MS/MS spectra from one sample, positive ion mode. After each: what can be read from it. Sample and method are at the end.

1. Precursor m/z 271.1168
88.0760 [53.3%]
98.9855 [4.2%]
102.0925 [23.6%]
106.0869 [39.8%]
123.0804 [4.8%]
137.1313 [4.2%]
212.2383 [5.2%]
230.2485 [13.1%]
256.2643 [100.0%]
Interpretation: Low-mass fragments fit 106.0869 C4H12NO2+, 102.0925 C5H12NO+, 88.0760 C4H10NO+. Elutes at 5.3 min.

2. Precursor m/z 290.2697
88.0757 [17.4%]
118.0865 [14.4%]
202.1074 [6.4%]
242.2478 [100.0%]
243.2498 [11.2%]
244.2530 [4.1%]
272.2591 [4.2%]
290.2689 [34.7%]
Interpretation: Ion formula probably C16H36NO3+. Confidence 0.50. Elutes at 5.3 min.
Annotated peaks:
290.2689 = C16H36NO3+ precursor
272.2591 = C16H34NO2+ (H2O lost)
242.2478 = C15H32NO+ (CH4O2 lost)
118.0865 = C5H12NO2+ (C11H24O lost)
88.0757 = C4H10NO+
Possible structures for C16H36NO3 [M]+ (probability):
dodecyl-hydroxy-bis(2-hydroxyethyl)azanium, CCCCCCCCCCCC[N+](O)(CCO)CCO (0.43)
other (0.57)

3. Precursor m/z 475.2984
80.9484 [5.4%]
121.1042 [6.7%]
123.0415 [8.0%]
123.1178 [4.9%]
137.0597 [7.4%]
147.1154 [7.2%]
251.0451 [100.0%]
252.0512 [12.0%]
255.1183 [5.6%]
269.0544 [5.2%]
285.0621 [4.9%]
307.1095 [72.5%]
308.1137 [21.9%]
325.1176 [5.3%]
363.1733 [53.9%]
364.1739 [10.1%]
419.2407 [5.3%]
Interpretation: Ion C28H44O4P+, likely [M+H]+ of C28H43O4P; structure open. Confidence 0.88. Elutes at 8.0 min.
Annotated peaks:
363.1733 = C20H28O4P+ (C8H16 lost)
307.1095 = C16H20O4P+ (C12H24 lost)
255.1183 = C20H15+
251.0451 = C12H12O4P+
123.1178 = C9H15+
Possible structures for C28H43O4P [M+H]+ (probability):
bis(2,4-ditert-butylphenyl) hydrogen phosphate, CC(C)(C)c1ccc(OP(=O)(O)Oc2ccc(C(C)(C)C)cc2C(C)(C)C)c(C(C)(C)C)c1 (0.30)
bis(2,6-ditert-butylphenyl) hydrogen phosphate, CC(C)(C)c1cccc(C(C)(C)C)c1OP(=O)(O)Oc1c(C(C)(C)C)cccc1C(C)(C)C (0.07)
CC(C)(C)CC(C)(C)c1ccc(OP(=O)(O)Oc2ccc(C(C)(C)CC(C)(C)C)cc2)cc1 (0.04)
bis(3,5-ditert-butylphenyl) hydrogen phosphate, CC(C)(C)c1cc(OP(=O)(O)Oc2cc(C(C)(C)C)cc(C(C)(C)C)c2)cc(C(C)(C)C)c1 (0.03)
other (0.56)

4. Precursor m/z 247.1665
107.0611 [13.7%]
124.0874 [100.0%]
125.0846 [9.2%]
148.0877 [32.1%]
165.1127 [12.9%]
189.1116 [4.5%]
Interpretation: Ion formula probably C12H19N6+. Confidence 0.74. Elutes at 8.9 min.
Annotated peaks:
165.1127 = C8H13N4+ (C4H6N2 lost)
148.0877 = C8H10N3+ (C4H9N3 lost)
124.0874 = C6H10N3+ (C6H9N3 lost)
107.0611 = C6H7N2+ (C6H12N4 lost)

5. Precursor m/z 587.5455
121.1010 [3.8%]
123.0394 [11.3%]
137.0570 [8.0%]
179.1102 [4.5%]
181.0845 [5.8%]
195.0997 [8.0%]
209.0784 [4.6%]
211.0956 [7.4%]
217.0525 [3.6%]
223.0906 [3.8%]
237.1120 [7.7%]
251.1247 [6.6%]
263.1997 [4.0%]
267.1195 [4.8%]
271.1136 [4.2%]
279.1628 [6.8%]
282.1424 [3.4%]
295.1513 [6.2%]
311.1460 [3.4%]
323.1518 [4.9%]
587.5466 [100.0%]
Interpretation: Ion formula probably C36H72N2NaO2+. Another ion of the same compound would help confirm this. Elutes at 9.0 min.

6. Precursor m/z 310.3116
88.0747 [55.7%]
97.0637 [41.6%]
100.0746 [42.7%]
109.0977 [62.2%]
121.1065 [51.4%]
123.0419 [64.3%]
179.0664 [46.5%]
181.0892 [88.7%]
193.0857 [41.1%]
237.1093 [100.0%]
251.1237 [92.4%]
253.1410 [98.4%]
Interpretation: Ion formula probably C20H40NO+. This scan alone may not settle the call. Some main peaks are unassigned, so the spectrum may be mixed. Elutes at 9.2 min.

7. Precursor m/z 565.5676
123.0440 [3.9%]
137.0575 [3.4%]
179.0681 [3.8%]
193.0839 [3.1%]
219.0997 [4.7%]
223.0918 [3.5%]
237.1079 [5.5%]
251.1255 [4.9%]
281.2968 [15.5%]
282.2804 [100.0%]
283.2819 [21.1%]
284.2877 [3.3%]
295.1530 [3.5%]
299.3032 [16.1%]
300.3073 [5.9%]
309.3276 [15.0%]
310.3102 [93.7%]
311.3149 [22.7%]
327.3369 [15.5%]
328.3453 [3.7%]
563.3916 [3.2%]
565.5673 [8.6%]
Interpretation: Likely N-[2-(hexadecanoylamino)ethyl]octadecanamide, CCCCCCCCCCCCCCCCCC(=O)NCCNC(=O)CCCCCCCCCCCCCCC or a close isomer (C36H72N2O2, [M+H]+). Confidence 0.72. Elutes at 9.2 min.
Annotated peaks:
565.5673 = C36H73N2O2+ precursor
327.3369 = C20H43N2O+
310.3102 = C20H40NO+
309.3276 = C20H41N2+
282.2804 = C18H36NO+
281.2968 = C18H37N2+
Possible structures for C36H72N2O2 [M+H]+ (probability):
N-[2-(hexadecanoylamino)ethyl]octadecanamide, CCCCCCCCCCCCCCCCCC(=O)NCCNC(=O)CCCCCCCCCCCCCCC (0.72)
other (0.28)

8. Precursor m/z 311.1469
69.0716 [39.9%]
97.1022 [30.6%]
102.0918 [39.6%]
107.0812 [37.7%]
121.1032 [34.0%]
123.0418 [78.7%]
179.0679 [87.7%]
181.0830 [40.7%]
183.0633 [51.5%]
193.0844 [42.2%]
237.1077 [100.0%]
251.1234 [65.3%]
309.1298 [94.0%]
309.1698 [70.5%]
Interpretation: Ion formula probably C14H24NaO6+. This scan alone may not settle the call. Elutes at 9.2 min.

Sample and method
Acquired on: maXis
Study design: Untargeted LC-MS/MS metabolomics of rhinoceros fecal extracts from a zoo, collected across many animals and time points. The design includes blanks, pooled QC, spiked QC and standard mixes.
Run type: blank
Method: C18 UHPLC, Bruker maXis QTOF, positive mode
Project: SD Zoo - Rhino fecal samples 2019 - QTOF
